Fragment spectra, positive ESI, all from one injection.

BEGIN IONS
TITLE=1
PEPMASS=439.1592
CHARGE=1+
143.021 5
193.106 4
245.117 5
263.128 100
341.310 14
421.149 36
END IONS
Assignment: Mass differences fit H2O to 421.149, C6H8O6 to 263.128. Fragment formulas: 421.149 C21H25O9+, 263.128 C15H19O4+, 245.117 C15H17O3+. Ion C21H27O10+, likely [M+H]+ of C21H26O10; structure open. Estimated probability 0.74. It comes off at 6.3 min.

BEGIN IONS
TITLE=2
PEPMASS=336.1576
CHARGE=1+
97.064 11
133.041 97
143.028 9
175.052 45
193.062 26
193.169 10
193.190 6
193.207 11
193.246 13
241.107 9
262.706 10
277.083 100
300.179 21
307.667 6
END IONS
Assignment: Mass differences fit C3H9N to 277.083. No confident formula. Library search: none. It comes off at 5.6 min.

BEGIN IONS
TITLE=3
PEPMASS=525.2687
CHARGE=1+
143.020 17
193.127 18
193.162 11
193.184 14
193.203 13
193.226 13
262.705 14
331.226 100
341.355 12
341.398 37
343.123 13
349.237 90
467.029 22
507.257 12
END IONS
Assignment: Mass differences fit H2O to 507.257, C6H8O6 to 349.237. Fragment formulas: 507.257 C27H39O9+, 349.237 C21H33O4+, 331.226 C21H31O3+. Ion formula probably C27H41O10+. Estimated probability 0.86. It comes off at 7.7 min.

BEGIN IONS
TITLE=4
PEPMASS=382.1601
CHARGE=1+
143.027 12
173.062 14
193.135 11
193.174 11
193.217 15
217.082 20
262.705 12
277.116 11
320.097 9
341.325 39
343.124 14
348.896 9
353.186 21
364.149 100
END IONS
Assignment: Mass differences fit H2O to 364.149. No confident formula. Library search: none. It comes off at 4.4 min.

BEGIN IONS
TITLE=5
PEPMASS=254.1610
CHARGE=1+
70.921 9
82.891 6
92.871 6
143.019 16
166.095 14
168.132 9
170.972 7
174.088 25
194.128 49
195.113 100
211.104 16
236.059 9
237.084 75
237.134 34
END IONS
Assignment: Mass differences fit NH3 to 237.134. [M+H]+ of C11H19N5O2; a weak lead is Verpacamide A, NC(N)=NCCCC1NC(=O)C2CCCN2C1=O or something close to it. A better scan would help confirm this. Estimated probability 0.55. It comes off at 1.5 min.
Structure candidates for C11H19N5O2 [M+H]+, most likely first: Verpacamide A, NC(N)=NCCCC1NC(=O)C2CCCN2C1=O 55%; not listed 45%

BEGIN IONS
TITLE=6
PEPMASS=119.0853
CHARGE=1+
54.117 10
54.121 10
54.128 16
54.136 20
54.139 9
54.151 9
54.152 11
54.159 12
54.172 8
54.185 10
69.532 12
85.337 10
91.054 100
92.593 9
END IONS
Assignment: Mass differences fit C2H4 to 91.054. The ion is C9H11+. Some main peaks are unassigned, so the spectrum may be mixed. It comes off at 6.2 min.

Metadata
Source: Homo sapiens
Mass spectrometer: LTQ Orbitrap
Study design: Postprandial urine metabolomics in a randomized, single-blinded, two-arm trial of bilberry (Vaccinium myrtillus) and blueberry (Vaccinium corymbosum) supplements. Urine was collected at baseline and several times after intake to follow metabolite kinetics. The data were used to test feature-based molecular networking with nutrition-specific spectral libraries.
Time: 0 min
Method: positive ionization, DDA, LTQ Orbitrap
Material: urine
Treatment: blueberry (Vaccinium corymbosum) supplement
Study: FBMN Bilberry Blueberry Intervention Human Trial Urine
